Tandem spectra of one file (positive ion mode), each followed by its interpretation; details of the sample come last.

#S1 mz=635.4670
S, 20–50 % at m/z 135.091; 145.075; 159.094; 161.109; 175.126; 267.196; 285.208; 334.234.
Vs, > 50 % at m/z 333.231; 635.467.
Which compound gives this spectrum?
Low-mass fragments fit 135.091 C8H11N2+. Retention 8.2 min.

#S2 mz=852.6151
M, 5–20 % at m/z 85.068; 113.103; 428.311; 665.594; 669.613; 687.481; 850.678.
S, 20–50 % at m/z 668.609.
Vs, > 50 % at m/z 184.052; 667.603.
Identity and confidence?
Ion formula probably C48H87NO9P+. Retention 9.1 min.
Assigned peaks: 667.603 C45H79O3+

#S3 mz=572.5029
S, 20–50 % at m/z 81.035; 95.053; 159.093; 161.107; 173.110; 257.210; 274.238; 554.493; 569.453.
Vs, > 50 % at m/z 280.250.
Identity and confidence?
Low-mass fragments fit 161.107 C10H13N2+. Retention 10.0 min.

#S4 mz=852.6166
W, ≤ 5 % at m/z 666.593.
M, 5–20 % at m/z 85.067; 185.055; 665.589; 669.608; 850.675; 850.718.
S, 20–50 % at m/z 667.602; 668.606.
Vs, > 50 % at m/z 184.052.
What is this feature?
Ion formula probably C48H87NO9P+. Retention 9.7 min.
Assigned peaks: 667.602 C45H79O3+; 666.593 C41H81NO3P+; 665.589 C45H77O3+

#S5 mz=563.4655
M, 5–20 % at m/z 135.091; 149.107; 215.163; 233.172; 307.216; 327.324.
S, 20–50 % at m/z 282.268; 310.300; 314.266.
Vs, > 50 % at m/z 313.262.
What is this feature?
Low-mass fragments fit 149.107 C9H13N2+. Retention 8.9 min.

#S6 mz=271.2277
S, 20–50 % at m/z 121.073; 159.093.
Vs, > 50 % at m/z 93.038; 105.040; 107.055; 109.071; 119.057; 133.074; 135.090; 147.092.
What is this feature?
No confident match or formula. Retention 8.3 min.

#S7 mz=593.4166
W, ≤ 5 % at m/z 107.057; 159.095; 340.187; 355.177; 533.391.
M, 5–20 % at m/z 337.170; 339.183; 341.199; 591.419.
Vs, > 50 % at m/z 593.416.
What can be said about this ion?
No annotation. Retention 9.6 min.

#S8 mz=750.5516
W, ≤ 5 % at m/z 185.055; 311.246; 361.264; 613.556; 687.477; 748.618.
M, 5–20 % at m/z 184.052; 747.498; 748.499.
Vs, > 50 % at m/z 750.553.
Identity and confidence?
Ion formula probably C41H77NNaO9+. This ion alone may not settle the call. Retention 9.2 min.

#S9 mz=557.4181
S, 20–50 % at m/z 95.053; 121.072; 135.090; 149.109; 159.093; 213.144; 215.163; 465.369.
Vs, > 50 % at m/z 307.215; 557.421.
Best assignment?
No annotation. Retention 8.3 min.

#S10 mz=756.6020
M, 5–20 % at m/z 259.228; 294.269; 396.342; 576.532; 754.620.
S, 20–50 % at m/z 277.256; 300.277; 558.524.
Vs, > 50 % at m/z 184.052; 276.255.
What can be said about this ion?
Ion formula probably C43H82NO9+. A better scan would help confirm this. Retention 9.9 min.

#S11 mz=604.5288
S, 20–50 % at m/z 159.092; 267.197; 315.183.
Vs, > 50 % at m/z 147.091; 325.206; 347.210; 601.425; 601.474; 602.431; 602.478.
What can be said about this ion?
Unassigned. Retention 10.2 min.

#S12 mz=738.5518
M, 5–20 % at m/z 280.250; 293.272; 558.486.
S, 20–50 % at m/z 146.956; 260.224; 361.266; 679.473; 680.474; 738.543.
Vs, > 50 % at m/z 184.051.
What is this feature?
Precursor loses C6H12O6 to 558.486. Retention 9.1 min.

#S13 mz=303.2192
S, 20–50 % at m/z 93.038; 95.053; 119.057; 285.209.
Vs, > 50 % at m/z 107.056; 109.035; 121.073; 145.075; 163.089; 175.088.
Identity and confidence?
Precursor loses H2O to 285.209. Retention 8.3 min.

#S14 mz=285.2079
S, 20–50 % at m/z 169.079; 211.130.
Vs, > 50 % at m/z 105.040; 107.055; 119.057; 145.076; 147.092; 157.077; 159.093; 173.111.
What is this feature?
Not annotated. Retention 10.1 min.

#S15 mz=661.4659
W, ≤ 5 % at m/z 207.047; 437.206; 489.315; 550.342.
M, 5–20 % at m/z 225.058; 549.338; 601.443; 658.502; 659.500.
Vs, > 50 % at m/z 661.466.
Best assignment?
Ion formula probably C37H66NaO8+. Retention 10.2 min.

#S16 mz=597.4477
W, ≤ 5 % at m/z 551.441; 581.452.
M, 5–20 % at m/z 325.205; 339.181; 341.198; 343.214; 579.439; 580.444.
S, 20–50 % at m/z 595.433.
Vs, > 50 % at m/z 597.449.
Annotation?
Formula candidates: C33H61N2O7+ (53% of fragment height). Top candidate: [M+H]+ of C33H60N2O7. If C33H61N2O7+: peaks explained: 579.439 C33H59N2O6+, 551.441 C32H59N2O5+, 339.181 C18H27O6+. Retention 9.8 min.

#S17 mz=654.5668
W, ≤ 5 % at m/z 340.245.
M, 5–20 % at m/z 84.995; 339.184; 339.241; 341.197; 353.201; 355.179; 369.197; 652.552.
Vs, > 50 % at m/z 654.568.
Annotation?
Unassigned. Retention 8.2 min.

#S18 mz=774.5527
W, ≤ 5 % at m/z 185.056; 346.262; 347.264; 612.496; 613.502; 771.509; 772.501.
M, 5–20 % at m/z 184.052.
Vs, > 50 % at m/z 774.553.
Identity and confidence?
Likely the lipid HexCer 37:4;O3 (C43H77NO9, [M+Na]+). A better scan would help confirm this. Retention 9.3 min.
Assigned peaks: 774.553 precursor; 612.496 C37H67NNaO4+; 184.052 C12H8O2+•

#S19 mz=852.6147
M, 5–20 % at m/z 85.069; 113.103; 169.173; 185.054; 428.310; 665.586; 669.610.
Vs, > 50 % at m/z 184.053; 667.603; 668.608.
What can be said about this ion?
Ion formula probably C48H87NO9P+. Retention 8.2 min.
Assigned peaks: 667.603 C45H79O3+

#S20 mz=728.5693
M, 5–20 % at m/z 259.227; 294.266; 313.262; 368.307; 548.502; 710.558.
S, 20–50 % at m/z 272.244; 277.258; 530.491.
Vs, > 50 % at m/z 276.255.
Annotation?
Ion formula probably C41H78NO9+. A better scan would help confirm this. Retention 9.2 min.

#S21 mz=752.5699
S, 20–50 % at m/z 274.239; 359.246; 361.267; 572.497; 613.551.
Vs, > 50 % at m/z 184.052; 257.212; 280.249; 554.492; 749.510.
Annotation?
Ion formula probably C43H78NO9+. Retention 9.4 min.

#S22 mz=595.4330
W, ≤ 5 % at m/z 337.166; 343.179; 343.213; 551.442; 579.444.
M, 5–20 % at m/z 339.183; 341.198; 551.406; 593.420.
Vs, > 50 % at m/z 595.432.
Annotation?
Precursor loses CO2 to 551.442. Retention 9.8 min.

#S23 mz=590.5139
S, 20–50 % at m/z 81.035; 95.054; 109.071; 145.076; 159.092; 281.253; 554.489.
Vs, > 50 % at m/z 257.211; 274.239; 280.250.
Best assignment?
Not annotated. Retention 10.0 min.

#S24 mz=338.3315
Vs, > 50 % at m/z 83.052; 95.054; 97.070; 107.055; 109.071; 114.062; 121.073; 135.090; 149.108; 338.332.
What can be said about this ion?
No confident match or formula. Retention 8.7 min.

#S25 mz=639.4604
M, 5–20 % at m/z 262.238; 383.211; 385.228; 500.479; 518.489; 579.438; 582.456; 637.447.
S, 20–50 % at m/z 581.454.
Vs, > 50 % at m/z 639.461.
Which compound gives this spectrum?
Precursor loses C2H4O2 to 579.438. Retention 10.0 min.

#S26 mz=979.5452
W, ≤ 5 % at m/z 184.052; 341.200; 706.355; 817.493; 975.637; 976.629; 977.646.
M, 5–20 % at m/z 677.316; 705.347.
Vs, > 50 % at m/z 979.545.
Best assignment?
Precursor loses C6H10O5 to 817.493. Retention 8.1 min.

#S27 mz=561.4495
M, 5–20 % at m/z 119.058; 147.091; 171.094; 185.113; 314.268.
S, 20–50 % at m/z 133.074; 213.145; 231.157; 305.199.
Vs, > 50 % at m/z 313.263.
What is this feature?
Unassigned. Retention 8.5 min.

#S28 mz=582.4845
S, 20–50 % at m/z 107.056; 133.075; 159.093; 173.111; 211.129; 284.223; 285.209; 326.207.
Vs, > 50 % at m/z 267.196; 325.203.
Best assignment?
Unassigned. Retention 9.9 min.

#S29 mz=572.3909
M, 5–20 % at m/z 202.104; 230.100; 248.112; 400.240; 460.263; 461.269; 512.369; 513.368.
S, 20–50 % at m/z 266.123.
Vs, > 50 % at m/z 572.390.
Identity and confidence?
Precursor loses C2H4O2 to 512.369. Retention 8.9 min.

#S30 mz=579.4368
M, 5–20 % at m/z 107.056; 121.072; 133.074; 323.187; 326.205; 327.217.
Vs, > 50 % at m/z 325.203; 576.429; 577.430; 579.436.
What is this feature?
Unassigned. Retention 9.7 min.

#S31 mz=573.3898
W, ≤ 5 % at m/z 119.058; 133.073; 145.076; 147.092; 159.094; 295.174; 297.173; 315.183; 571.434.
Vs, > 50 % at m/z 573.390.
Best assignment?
No confident match or formula. Retention 9.7 min.

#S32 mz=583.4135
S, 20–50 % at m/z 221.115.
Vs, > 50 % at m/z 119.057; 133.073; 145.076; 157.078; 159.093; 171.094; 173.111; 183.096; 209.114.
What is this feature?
No confident match or formula. Retention 8.4 min.

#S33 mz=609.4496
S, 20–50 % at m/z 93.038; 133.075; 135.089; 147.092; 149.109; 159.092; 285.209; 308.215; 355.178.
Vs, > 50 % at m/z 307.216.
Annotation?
Unknown. Retention 8.7 min.

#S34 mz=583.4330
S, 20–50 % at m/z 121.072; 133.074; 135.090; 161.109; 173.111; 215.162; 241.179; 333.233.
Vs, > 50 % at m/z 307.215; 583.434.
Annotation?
No confident match or formula. Retention 8.5 min.

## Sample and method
Species: Sarcophyton glaucum
Instrument: maXis
Study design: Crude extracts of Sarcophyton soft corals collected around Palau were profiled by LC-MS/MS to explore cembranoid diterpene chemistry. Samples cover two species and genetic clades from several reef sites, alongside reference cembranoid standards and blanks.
Strain: S. glaucum clade D
Extract: dichloromethane-methanol (1:1)
Setting: KB Channel
Material: soft coral crude extract
Latitude and longitude as deposited: 7.31 N, 134.52 E
Method: C18 reverse phase, ESI positive, maXis
Data set: Sarcophyton coral samples from Palau
